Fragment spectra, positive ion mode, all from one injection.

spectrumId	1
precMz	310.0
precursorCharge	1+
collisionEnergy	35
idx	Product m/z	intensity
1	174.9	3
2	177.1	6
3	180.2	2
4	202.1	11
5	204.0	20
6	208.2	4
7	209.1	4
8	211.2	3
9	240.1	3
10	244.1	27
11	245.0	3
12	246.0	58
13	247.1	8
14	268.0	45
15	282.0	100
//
Reads as inorganic or metal-containing ion. This scan alone may not settle the call. RT 2.3 min.

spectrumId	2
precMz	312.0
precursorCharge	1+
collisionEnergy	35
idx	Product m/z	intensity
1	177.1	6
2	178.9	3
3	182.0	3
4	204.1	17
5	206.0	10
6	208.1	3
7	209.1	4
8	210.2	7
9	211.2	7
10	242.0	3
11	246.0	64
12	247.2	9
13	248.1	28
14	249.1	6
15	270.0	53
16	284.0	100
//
Reads as inorganic or metal-containing ion. This scan alone may not settle the call. RT 2.4 min.

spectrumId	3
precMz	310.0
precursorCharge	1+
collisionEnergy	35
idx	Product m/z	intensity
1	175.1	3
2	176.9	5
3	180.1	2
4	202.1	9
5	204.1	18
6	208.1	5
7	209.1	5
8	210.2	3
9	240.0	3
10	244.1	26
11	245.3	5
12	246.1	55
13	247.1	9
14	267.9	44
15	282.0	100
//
Reads as inorganic or metal-containing ion. This scan alone may not settle the call. RT 2.3 min.

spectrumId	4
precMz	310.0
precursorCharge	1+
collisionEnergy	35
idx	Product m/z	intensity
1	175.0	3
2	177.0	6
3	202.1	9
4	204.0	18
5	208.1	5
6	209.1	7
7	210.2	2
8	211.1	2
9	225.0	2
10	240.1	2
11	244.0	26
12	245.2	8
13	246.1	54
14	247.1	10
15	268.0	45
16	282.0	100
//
Reads as inorganic or metal-containing ion. This scan alone may not settle the call. RT 2.3 min.

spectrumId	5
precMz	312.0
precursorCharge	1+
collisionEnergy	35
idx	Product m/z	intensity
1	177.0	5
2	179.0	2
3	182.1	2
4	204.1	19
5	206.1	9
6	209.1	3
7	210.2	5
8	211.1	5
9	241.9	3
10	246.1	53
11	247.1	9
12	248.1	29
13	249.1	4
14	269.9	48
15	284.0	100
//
Reads as inorganic or metal-containing ion. This scan alone may not settle the call. RT 2.4 min.

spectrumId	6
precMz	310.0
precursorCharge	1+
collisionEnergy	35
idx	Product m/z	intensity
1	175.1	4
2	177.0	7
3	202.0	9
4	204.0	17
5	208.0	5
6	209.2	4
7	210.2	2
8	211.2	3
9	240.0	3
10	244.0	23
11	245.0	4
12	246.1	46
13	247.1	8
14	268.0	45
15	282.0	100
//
Reads as inorganic or metal-containing ion. This scan alone may not settle the call. RT 2.2 min.

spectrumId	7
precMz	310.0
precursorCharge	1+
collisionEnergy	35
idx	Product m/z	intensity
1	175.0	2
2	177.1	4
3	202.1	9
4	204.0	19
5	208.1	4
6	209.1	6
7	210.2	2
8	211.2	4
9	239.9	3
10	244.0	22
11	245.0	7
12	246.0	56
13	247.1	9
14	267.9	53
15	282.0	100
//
Reads as inorganic or metal-containing ion. This scan alone may not settle the call. RT 2.2 min.

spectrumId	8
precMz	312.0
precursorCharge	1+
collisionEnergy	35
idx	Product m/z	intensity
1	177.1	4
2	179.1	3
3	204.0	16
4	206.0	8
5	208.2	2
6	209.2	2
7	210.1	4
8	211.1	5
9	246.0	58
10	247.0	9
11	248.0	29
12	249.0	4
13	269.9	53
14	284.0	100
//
Reads as inorganic or metal-containing ion. This scan alone may not settle the call. RT 2.3 min.

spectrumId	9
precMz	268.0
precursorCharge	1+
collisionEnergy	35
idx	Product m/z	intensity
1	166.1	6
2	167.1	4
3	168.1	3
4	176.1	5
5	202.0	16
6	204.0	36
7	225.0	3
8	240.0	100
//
Reads as inorganic or metal-containing ion. This scan alone may not settle the call. RT 2.3 min.

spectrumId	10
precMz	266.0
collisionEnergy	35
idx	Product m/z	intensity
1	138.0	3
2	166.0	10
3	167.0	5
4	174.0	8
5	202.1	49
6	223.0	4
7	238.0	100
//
Reads as inorganic or metal-containing ion. This scan alone may not settle the call. RT 2.2 min.

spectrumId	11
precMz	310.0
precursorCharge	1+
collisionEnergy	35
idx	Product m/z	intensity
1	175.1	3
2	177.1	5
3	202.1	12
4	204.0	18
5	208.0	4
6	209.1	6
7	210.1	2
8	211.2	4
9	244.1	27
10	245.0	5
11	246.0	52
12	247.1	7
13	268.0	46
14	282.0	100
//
Reads as inorganic or metal-containing ion. This scan alone may not settle the call. RT 2.4 min.

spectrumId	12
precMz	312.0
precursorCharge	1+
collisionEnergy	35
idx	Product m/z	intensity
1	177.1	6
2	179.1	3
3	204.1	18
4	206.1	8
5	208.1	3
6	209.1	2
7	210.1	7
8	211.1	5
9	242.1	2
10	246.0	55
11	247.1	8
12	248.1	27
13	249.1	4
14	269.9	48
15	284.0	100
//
Reads as inorganic or metal-containing ion. This scan alone may not settle the call. RT 2.3 min.

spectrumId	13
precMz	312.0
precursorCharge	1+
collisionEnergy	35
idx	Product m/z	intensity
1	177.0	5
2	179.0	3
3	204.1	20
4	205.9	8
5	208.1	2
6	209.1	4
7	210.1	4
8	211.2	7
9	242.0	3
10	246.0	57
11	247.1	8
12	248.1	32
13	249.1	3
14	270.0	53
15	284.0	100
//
Reads as inorganic or metal-containing ion. This scan alone may not settle the call. RT 2.2 min.

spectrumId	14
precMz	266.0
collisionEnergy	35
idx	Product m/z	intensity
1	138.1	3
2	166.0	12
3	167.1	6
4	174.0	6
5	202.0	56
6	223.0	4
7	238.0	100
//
Reads as inorganic or metal-containing ion. This scan alone may not settle the call. RT 2.2 min.

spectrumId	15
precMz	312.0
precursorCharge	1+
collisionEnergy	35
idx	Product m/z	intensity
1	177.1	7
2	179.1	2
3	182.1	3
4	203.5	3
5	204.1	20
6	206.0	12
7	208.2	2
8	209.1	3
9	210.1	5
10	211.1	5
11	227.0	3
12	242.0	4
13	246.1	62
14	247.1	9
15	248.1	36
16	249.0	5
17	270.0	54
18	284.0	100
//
Reads as inorganic or metal-containing ion. This scan alone may not settle the call. RT 2.3 min.

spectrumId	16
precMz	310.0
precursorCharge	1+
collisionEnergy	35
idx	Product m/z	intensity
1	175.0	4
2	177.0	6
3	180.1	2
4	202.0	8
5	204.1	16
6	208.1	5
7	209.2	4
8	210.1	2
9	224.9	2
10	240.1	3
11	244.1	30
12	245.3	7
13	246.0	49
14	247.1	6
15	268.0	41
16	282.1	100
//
Reads as inorganic or metal-containing ion. This scan alone may not settle the call. RT 2.3 min.

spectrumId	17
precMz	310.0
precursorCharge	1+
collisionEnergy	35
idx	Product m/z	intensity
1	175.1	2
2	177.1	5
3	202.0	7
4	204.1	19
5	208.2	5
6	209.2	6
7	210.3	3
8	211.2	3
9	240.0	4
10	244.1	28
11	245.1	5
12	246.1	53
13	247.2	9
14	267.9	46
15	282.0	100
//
Reads as inorganic or metal-containing ion. This scan alone may not settle the call. RT 2.4 min.

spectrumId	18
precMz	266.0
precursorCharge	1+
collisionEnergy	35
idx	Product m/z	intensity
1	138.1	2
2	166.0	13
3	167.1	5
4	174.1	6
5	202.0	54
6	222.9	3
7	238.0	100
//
Reads as inorganic or metal-containing ion. This scan alone may not settle the call. RT 2.2 min.

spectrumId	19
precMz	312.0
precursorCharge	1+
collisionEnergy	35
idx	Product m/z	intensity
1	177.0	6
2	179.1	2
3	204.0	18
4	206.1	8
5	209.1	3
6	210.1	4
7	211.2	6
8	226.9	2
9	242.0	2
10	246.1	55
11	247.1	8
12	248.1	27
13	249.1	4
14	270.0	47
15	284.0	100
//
Reads as inorganic or metal-containing ion. This scan alone may not settle the call. RT 2.2 min.

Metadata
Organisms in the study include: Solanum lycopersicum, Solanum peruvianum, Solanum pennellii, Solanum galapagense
Acquired on: LTQ-FT (Thermo Fisher Scientific)
Run details: cultivar: Furikoma; tissue: fruit; organism: Solanum lycopersicum
Title: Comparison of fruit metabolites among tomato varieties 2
